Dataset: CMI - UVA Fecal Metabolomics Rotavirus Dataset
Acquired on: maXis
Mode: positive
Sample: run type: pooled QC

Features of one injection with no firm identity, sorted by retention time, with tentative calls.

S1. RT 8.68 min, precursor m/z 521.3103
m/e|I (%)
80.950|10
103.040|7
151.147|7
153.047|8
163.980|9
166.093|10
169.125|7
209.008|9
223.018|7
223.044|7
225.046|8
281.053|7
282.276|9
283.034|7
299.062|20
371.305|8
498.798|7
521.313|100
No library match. No confident formula.

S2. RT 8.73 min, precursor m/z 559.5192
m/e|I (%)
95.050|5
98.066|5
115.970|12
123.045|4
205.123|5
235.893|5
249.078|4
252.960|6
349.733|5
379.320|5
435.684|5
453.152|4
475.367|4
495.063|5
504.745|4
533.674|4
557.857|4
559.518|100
Ion formula C34H68N2NaO2+; adduct and structure open. Another ion of the same compound would help confirm this.

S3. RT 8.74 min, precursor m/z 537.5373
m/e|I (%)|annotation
281.297|33|C18H37N2+
282.281|100|C18H36NO+
283.283|18|
284.287|3|
299.308|56|C18H39N2O+
300.312|11|
537.536|33|C34H69N2O2+ precursor
Tentatively N-[2-(hexadecanoylamino)ethyl]hexadecanamide, CCCCCCCCCCCCCCCC(=O)NCCNC(=O)CCCCCCCCCCCCCCC or a related isomer (C34H68N2O2, [M+H]+).
Candidates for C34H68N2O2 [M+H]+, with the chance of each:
- N-[2-(hexadecanoylamino)ethyl]hexadecanamide, CCCCCCCCCCCCCCCC(=O)NCCNC(=O)CCCCCCCCCCCCCCC, p=68%
- not listed, p=32%

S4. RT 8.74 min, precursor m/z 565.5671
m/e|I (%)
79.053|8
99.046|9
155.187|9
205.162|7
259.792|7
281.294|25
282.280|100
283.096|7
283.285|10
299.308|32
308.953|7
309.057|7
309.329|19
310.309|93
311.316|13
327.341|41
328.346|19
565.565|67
Ion formula probably C36H73N2O2+. The call may need more than this one scan.

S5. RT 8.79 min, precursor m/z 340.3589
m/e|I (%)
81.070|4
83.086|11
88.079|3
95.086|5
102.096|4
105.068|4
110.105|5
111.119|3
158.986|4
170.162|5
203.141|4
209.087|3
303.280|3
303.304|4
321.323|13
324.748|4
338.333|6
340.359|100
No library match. No confident formula.

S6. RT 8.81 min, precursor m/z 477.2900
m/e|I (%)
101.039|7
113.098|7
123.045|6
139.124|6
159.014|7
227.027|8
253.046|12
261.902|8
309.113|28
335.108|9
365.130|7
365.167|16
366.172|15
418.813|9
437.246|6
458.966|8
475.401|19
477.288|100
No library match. No confident formula.

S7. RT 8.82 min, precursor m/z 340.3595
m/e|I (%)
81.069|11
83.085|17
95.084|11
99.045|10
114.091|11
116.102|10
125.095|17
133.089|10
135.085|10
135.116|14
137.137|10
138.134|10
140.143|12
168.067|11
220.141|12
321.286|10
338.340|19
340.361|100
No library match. No confident formula.

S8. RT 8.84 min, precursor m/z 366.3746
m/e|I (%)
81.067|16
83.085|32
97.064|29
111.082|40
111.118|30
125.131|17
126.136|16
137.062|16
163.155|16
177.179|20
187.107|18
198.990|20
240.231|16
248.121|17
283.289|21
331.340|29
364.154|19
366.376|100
Ion formula probably C24H48NO+. Another ion of the same compound would help confirm this.

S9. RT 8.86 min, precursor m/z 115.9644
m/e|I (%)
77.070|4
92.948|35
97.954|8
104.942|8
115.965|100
Reads as inorganic or metal-containing ion.

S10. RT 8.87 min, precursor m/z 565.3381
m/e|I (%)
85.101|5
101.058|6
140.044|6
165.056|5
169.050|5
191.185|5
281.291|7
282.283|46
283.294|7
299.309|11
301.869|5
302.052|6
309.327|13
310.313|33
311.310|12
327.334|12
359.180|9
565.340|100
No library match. No confident formula.

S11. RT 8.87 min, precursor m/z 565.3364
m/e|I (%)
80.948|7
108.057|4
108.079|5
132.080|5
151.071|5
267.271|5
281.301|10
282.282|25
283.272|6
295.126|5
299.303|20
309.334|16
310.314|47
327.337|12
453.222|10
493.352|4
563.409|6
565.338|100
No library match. No confident formula.

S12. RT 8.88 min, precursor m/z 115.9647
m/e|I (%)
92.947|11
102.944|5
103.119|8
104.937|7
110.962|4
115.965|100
Reads as inorganic or metal-containing ion.

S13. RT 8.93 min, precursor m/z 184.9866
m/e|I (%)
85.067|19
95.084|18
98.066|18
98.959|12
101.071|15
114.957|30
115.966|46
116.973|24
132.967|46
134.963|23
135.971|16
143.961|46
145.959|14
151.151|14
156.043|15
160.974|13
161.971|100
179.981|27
Reads as inorganic or metal-containing ion.

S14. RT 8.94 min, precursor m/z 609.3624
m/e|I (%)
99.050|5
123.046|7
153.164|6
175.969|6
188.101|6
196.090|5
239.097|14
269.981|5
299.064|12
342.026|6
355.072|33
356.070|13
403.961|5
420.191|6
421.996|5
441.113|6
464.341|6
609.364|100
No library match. No confident formula.

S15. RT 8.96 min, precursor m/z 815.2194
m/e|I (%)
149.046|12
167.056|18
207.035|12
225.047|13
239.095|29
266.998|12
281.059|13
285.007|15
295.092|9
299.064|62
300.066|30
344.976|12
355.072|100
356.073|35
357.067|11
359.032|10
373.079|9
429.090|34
Reads as siloxane background ion.

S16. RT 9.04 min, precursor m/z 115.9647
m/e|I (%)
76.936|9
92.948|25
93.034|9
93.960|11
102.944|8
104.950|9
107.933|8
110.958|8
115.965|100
Reads as inorganic or metal-containing ion.

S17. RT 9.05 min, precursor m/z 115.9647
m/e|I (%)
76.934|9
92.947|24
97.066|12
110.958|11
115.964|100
Reads as inorganic or metal-containing ion.

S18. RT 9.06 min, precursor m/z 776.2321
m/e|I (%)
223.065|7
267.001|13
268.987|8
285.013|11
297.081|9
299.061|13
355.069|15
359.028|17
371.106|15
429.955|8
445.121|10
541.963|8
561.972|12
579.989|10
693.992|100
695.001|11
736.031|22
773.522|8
Reads as siloxane background ion. This scan alone may not settle the call.

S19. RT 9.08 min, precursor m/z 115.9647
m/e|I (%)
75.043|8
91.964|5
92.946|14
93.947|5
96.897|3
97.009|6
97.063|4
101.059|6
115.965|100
Reads as inorganic or metal-containing ion. This scan alone may not settle the call.

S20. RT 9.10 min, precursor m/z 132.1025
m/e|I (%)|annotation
86.097|100|C5H12N+ loss of CH2O2
87.104|11|
88.006|17|
96.898|5|
97.011|16|
98.010|13|
106.013|12|
115.915|6|
115.965|20|
116.971|6|
119.962|3|
120.029|5|
123.962|7|
128.967|5|
132.101|19|C6H14NO2+ precursor
Tentatively Leucine, CC(C)CC(N)C(=O)O or a related isomer (C6H13NO2, [M+H]+).
Candidates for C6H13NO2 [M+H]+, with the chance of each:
- Leucine, CC(C)CC(N)C(=O)O, p=51%
- Isoleucine, CCC(C)C(N)C(=O)O, p=7%
- not listed, p=42%

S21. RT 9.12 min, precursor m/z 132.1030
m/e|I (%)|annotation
78.999|3|
84.000|4|
86.097|100|C5H12N+ loss of CH2O2
87.099|6|
88.004|9|
89.001|8|
91.988|7|
97.010|13|
97.070|5|
98.008|10|
98.960|5|
106.013|4|
107.013|3|
114.056|3|
115.967|5|
116.974|5|
121.971|7|
132.103|23|C6H14NO2+ precursor
Tentatively Leucine, CC(C)CC(N)C(=O)O or a related isomer (C6H13NO2, [M+H]+). Likely class: Carboxylic acids and derivatives. This scan alone may not settle the call.
Candidates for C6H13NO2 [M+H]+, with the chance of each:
- Leucine, CC(C)CC(N)C(=O)O, p=55%
- Isoleucine, CCC(C)C(N)C(=O)O, p=10%
- not listed, p=35%

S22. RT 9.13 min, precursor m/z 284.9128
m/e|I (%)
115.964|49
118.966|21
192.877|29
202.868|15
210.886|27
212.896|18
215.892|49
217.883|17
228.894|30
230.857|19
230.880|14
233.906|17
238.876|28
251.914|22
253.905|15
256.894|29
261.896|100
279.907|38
Reads as inorganic or metal-containing ion.

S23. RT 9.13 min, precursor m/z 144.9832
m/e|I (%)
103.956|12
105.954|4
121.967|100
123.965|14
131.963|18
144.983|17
Reads as inorganic or metal-containing ion.

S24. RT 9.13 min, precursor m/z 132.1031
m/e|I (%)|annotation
86.097|100|C5H12N+ loss of CH2O2
87.102|4|
88.005|22|
97.010|9|
101.008|5|
102.974|6|
107.011|7|
109.018|5|
111.025|4|
112.018|9|
115.966|12|
116.970|7|
117.959|6|
118.968|11|
121.966|8|
126.965|4|
132.103|32|C6H14NO2+ precursor
Tentatively Leucine, CC(C)CC(N)C(=O)O or a related isomer (C6H13NO2, [M+H]+). This scan alone may not settle the call.
Candidates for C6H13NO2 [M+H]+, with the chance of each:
- Leucine, CC(C)CC(N)C(=O)O, p=54%
- Isoleucine, CCC(C)C(N)C(=O)O, p=10%
- not listed, p=36%

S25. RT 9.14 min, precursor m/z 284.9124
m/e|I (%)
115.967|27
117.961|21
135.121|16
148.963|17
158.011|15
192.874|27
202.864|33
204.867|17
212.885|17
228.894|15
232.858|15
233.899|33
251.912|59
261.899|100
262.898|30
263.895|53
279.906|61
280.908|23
Reads as inorganic or metal-containing ion.
